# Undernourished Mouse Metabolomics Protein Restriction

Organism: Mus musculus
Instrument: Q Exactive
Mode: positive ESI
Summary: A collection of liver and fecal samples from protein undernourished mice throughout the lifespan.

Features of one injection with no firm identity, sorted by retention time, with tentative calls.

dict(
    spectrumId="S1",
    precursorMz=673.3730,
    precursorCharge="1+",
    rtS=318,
    peakList=[(498.286,6),(480.278,56),(462.268,28),(355.264,6,"C24H35O2+"),(337.250,12),(319.243,4),(213.163,4),(199.148,6,"C15H19+"),(173.132,5,"C13H17+"),(161.132,7,"C12H17+"),(159.117,8,"C12H15+"),(157.101,5,"C12H13+"),(147.117,8,"C11H15+"),(145.102,4,"C11H13+"),(141.054,4,"C7H9O3+"),(135.117,5,"C10H15+"),(133.101,6,"C10H13+"),(126.022,100,"C2H8NO3S+"),(119.086,7,"C9H11+"),(109.101,4),(108.011,8,"C2H6NO2S+"),(107.085,7,"C8H11+"),(105.070,7,"C8H9+"),(95.086,6,"C7H11+"),(93.070,5,"C7H9+"),(91.054,4),(85.065,4,"C5H9O+"),(81.070,7,"C6H9+")]
)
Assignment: Ion formula probably C33H57N2O10S+. Estimated probability 0.69.

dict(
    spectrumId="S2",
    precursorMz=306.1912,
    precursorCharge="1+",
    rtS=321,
    peakList=[(181.106,27),(180.102,24),(113.060,100,"C6H9O2+ loss of C8H19NO4"),(111.081,10,"C7H11O+ loss of C7H17NO5"),(101.060,11,"C5H9O2+"),(99.044,7,"C5H7O2+"),(97.065,25,"C6H9O+"),(95.085,3),(95.049,4,"C6H7O+"),(81.070,5,"C6H9+"),(79.054,7,"C6H7+"),(71.049,5,"C4H7O+"),(69.070,12,"C5H9+"),(67.054,14,"C5H7+"),(65.039,4,"C5H5+"),(59.049,9,"C3H7O+"),(57.034,6,"C3H5O+"),(55.055,7,"C4H7+")]
)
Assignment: Ion formula probably C14H28NO6+. Estimated probability 0.59.

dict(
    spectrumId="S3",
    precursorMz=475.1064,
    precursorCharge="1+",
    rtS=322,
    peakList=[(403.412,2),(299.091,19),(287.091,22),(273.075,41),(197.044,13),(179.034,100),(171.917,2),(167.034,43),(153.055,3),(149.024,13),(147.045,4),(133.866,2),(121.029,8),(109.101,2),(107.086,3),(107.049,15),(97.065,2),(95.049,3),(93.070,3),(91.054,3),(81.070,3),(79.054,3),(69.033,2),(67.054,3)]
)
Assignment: Formula candidates: C23H23O9S+, score 0.22. By mass alone: 107.049 C7H7O+.

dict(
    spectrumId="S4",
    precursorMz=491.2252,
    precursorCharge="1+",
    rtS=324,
    peakList=[(491.221,17,"C22H39N2O6S2+ precursor"),(455.322,4),(402.176,35,"C19H32NO4S2+ loss of C3H7NO2"),(274.752,4),(189.163,8,"C14H21+"),(177.161,4),(157.101,4,"C12H13+"),(133.101,7,"C10H13+"),(120.012,7,"C3H6NO2S+"),(119.085,13,"C9H11+"),(107.086,8,"C8H11+"),(105.070,9,"C8H9+"),(101.060,4,"C5H9O2+"),(93.070,9,"C7H9+"),(91.054,14,"C7H7+"),(88.039,100,"C3H6NO2+"),(85.011,4,"C4H5S+"),(82.985,3),(81.070,11,"C6H9+"),(79.054,9,"C6H7+"),(74.940,3),(70.029,6,"C3H4NO+"),(69.070,6,"C5H9+"),(67.054,9,"C5H7+"),(55.055,6,"C4H7+")]
)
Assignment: Ion C22H39N2O6S2+, likely [M+H]+ of C22H38N2O6S2; structure open. Estimated probability 0.73.

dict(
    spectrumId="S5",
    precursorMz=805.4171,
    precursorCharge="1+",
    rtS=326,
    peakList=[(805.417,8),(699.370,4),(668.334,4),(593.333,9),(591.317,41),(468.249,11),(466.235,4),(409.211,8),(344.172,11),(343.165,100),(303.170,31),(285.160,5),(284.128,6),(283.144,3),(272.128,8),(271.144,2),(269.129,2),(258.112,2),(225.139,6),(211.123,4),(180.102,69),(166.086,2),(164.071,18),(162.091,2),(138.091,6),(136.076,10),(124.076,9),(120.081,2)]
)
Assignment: By mass alone: 138.091 C8H12NO+, 136.076 C8H10NO+, 124.076 C7H10NO+.

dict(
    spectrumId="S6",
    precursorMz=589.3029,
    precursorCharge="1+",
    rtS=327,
    peakList=[(589.302,100,"C33H41N4O6+ precursor"),(526.731,5),(466.231,10),(465.224,33,"C26H31N3O5+•"),(464.217,71,"C26H30N3O5+ loss of C7H11NO"),(406.211,21,"C24H28N3O3+ loss of C9H13NO3"),(405.204,7),(392.192,7),(348.207,27,"C22H26N3O+"),(346.191,80,"C22H24N3O+"),(333.183,33,"C21H23N3O+•"),(332.174,7),(318.160,8,"C20H20N3O+"),(307.375,7),(299.138,10),(297.124,5,"C17H17N2O3+"),(211.123,6,"C14H15N2+"),(121.871,4),(113.130,4),(108.081,6,"C7H10N+")]
)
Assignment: Ion C33H41N4O6+, likely [M+H]+ of C33H40N4O6; structure open. Likely class: Tetrapyrroles and derivatives. Estimated probability 0.85.
Candidates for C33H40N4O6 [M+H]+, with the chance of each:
- CC=C1C(=CC2=NC(=Cc3[nH]c(CC4NC(=O)C(CC)=C4C)c(C)c3CCC(=O)O)C(CCC(=O)O)=C2C)NC(=O)C1C (in silico) 0.10
- other 0.90

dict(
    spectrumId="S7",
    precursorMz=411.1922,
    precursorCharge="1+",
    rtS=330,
    peakList=[(411.190,3,"C23H27N2O5+ precursor"),(393.183,4),(375.253,2),(339.230,2),(291.170,22,"C16H23N2O3+ loss of C7H4O2"),(286.107,17,"C16H16NO4+ loss of C7H11NO"),(277.216,3),(273.160,20,"C16H21N2O2+ loss of C7H6O3"),(268.097,6,"C16H14NO3+ loss of C7H13NO2"),(263.830,2),(226.086,6,"C14H12NO2+ loss of C9H15NO3"),(224.107,6,"C15H14NO+ loss of C8H13NO4"),(198.090,2),(192.066,3),(173.118,2),(166.086,100,"C9H12NO2+"),(150.055,2),(148.076,33,"C9H10NO+"),(121.028,17,"C7H5O2+"),(119.086,2),(107.073,2),(107.049,5,"C7H7O+"),(106.065,16,"C7H8N+"),(95.085,2),(79.054,2),(67.054,2),(65.039,2),(55.054,2)]
)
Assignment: Ion C23H27N2O5+, likely [M+H]+ of C23H26N2O5; structure open. Estimated probability 0.84.

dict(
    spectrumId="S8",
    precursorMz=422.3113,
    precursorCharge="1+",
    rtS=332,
    peakList=[(369.264,15,"C21H37O5+ loss of 2 H2O + NH3"),(351.253,19,"C21H35O4+ loss of H9NO3"),(277.216,48,"C18H29O2+ loss of C3H15NO5"),(269.174,45),(229.143,100,"C12H21O4+ loss of C9H23NO3"),(195.138,28,"C12H19O2+"),(189.112,24,"C9H17O4+"),(177.127,22,"C12H17O+"),(173.117,31,"C9H17O3+"),(161.132,17,"C12H17+"),(149.132,17,"C11H17+"),(125.096,26,"C8H13O+"),(109.101,59,"C8H13+"),(107.085,20,"C8H11+"),(105.070,16,"C8H9+"),(97.101,21,"C7H13+"),(97.065,18,"C6H9O+"),(95.086,37,"C7H11+"),(93.070,41,"C7H9+"),(91.054,18,"C7H7+"),(83.085,29,"C6H11+"),(81.070,70,"C6H9+"),(79.054,27,"C6H7+"),(71.086,26,"C5H11+"),(69.070,20,"C5H9+"),(67.054,89,"C5H7+"),(57.034,21,"C3H5O+"),(55.054,43,"C4H7+")]
)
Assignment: Probably MG 18:1;O3, C21H40O7, as [M+NH4]+. Estimated probability 0.71.

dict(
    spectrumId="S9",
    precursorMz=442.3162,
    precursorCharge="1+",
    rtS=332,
    peakList=[(389.268,67,"C24H37O4+ loss of 2 H2O + NH3"),(371.258,100,"C24H35O3+ loss of H9NO3"),(359.999,7),(353.248,16,"C24H33O2+ loss of H11NO4"),(313.099,6),(232.081,7,"C9H14NO6+"),(213.887,6),(213.164,6,"C16H21+"),(199.149,8,"C15H19+"),(171.116,9,"C13H15+"),(159.117,8,"C12H15+"),(143.085,7,"C11H11+"),(133.101,10,"C10H13+"),(131.085,8,"C10H11+"),(121.101,7,"C9H13+"),(119.085,8,"C9H11+"),(109.065,6,"C7H9O+"),(107.085,13,"C8H11+"),(96.069,6),(95.086,10,"C7H11+"),(93.070,11,"C7H9+"),(91.054,8,"C7H7+"),(81.070,13,"C6H9+"),(79.054,7,"C6H7+"),(75.055,5),(69.070,7,"C5H9+"),(67.054,8,"C5H7+"),(59.049,7,"C3H7O+")]
)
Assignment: [M+NH4]+ of C24H40O6; a weak lead is alpha-Phocaecholic acid, CC(CC(O)C(=O)O)C1CCC2C3C(O)CC4CC(O)CCC4(C)C3CC(O)C12C or something close to it. Estimated probability 0.51.
Candidates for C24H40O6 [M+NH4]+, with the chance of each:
- alpha-Phocaecholic acid, CC(CC(O)C(=O)O)C1CCC2C3C(O)CC4CC(O)CCC4(C)C3CC(O)C12C 0.30
- CC(CC(O)C(=O)O)C1CC(O)C2C3C(O)CC4CC(O)CCC4(C)C3CCC12C 0.11
- 1b,3a,7b-Trihydroxy-5b-cholanoic acid, CC12CCC3C(C(O)CC4CC(O)CC(O)C43C)C1CCC2C(O)CCCC(=O)O 0.08
- CC(CCC(=O)O)C1CCC2C3C(O)CC4CC(O)CCC4(CO)C3CC(O)C12C 0.04
- CC(CCC(=O)O)C1(O)CCC2C3C(O)CC4CC(O)CCC4(C)C3CC(O)C21C 0.03
- other 0.44

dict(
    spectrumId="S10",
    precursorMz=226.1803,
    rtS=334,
    peakList=[(226.180,100,"C13H24NO2+ precursor"),(209.154,15,"C13H21O2+ loss of NH3"),(181.159,10,"C12H21O+ loss of CH3NO"),(180.175,45,"C12H22N+ loss of CH2O2"),(173.132,8,"C13H17+ loss of 2 H2O + NH3"),(163.148,18,"C12H19+ loss of CH5NO2"),(161.969,52),(143.959,23),(140.995,13),(132.967,14),(124.112,8,"C8H14N+ loss of C5H10O2"),(121.101,18,"C9H13+ loss of C4H11NO2"),(117.980,83),(116.972,68),(115.964,19),(114.956,17),(111.081,8,"C7H11O+ loss of C6H13NO"),(107.086,21,"C8H11+ loss of C5H13NO2"),(97.101,19,"C7H13+ loss of C6H11NO2"),(95.086,25,"C7H11+ loss of C6H13NO2"),(93.070,16,"C7H9+ loss of C6H15NO2"),(83.086,34,"C6H11+ loss of C7H13NO2"),(81.070,23,"C6H9+ loss of C7H15NO2"),(79.054,10,"C6H7+ loss of C7H17NO2"),(69.070,23,"C5H9+ loss of C8H15NO2"),(67.054,16,"C5H7+ loss of C8H17NO2"),(57.070,15,"C4H9+ loss of C9H15NO2"),(55.054,25,"C4H7+ loss of C9H17NO2")]
)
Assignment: Ion formula probably C13H24NO2+. Estimated probability 0.81.
Candidates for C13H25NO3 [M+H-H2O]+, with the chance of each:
- 13-amino-13-oxotridecanoic acid, NC(=O)CCCCCCCCCCCC(=O)O (in silico) 0.11
- other 0.89

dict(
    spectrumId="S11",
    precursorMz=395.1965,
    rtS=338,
    peakList=[(395.196,100,"C23H27N2O4+ precursor"),(289.155,2),(272.128,81,"C16H18NO3+ loss of C7H9NO"),(271.120,100,"C16H17NO3+•"),(270.112,7,"C16H16NO3+ loss of C7H11NO"),(255.089,4),(254.117,9,"C16H16NO2+ loss of C7H11NO2"),(236.107,4),(226.122,40,"C15H16NO+ loss of C8H11NO3"),(212.107,34,"C14H14NO+ loss of C9H13NO3"),(211.099,5),(210.092,2),(208.112,3),(199.099,2),(198.091,16,"C13H12NO+ loss of C10H15NO3"),(197.083,4),(196.112,4),(194.096,3),(150.091,2),(133.089,2),(124.076,21,"C7H10NO+"),(121.089,4),(120.081,17,"C8H10N+"),(108.081,2),(107.073,2),(107.049,4,"C7H7O+"),(96.081,7,"C6H10N+"),(79.054,2)]
)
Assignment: Ion C23H27N2O4+, likely [M+H]+ of C23H26N2O4; structure open. A better scan would help confirm this. Estimated probability 0.72.

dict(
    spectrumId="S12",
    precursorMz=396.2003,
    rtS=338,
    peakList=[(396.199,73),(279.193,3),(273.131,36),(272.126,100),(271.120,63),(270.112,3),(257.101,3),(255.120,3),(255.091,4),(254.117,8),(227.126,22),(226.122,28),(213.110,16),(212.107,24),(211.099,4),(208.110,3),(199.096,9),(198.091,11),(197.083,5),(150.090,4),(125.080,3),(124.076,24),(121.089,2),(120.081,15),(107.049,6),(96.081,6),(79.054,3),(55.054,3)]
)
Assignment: By mass alone: 124.076 C7H10NO+, 120.081 C8H10N+, 107.049 C7H7O+, 96.081 C6H10N+.

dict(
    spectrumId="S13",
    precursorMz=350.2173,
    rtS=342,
    peakList=[(350.216,20,"C16H32NO7+ precursor"),(279.223,11),(278.219,14),(244.096,31),(195.138,9),(175.121,8),(174.121,14),(173.118,33,"C9H17O3+ loss of C7H15NO4"),(155.106,12,"C9H15O2+ loss of C7H17NO5"),(133.102,8),(113.060,10,"C6H9O2+"),(111.080,15,"C7H11O+"),(110.104,11),(109.101,19,"C8H13+"),(107.085,16,"C8H11+"),(107.049,100,"C7H7O+"),(99.044,14,"C5H7O2+"),(97.065,13,"C6H9O+"),(95.086,13,"C7H11+"),(93.070,10,"C7H9+"),(91.054,9,"C7H7+"),(84.089,8),(83.085,11,"C6H11+"),(81.070,23,"C6H9+"),(79.054,14,"C6H7+"),(67.054,27,"C5H7+"),(57.034,18,"C3H5O+"),(55.054,19,"C4H7+")]
)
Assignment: Ion formula probably C16H32NO7+. The call may need more than this one scan. Estimated probability 0.64.

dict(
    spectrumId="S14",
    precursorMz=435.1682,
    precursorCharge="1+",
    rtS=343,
    peakList=[(435.166,100,"C22H28ClN2O5+ precursor"),(368.355,10),(107.086,13,"C8H11+"),(107.048,7,"C7H7O+"),(97.065,9,"C6H9O+"),(86.019,6),(81.070,14,"C6H9+"),(72.892,6),(71.085,10,"C5H11+"),(69.070,11,"C5H9+"),(67.054,9,"C5H7+"),(55.055,8,"C4H7+")]
)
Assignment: Ion formula probably C22H28ClN2O5+. Estimated probability 0.59.
Candidates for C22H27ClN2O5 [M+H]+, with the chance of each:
- COc1cc(C=C2C(=O)NC(=O)NC2=O)cc(Cl)c1OCCCCC1CCCCC1 0.42
- other 0.58

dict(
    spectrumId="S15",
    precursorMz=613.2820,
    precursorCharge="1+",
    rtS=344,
    peakList=[(516.297,17,"C26H46NO7S+ loss of H3NO3S"),(498.288,37),(480.278,50),(462.267,100),(337.252,34),(319.242,21),(227.179,9,"C17H23+"),(227.143,16,"C16H19O+"),(213.164,10,"C16H21+"),(211.148,7,"C16H19+"),(209.132,22),(208.064,11,"C7H14NO4S+"),(199.148,13,"C15H19+"),(185.132,9,"C14H17+"),(183.117,8,"C14H15+"),(171.116,9,"C13H15+"),(159.117,13,"C12H15+"),(157.101,10,"C12H13+"),(145.101,10,"C11H13+"),(143.086,8,"C11H11+"),(133.101,8,"C10H13+"),(126.022,67,"C2H8NO3S+"),(119.086,11,"C9H11+"),(107.086,10,"C8H11+"),(105.070,11,"C8H9+"),(95.085,8,"C7H11+"),(93.070,7,"C7H9+"),(81.070,9,"C6H9+")]
)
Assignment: Ion formula C26H49N2O10S2+; adduct and structure open. Likely class: Steroids and steroid derivatives. Estimated probability 0.97.
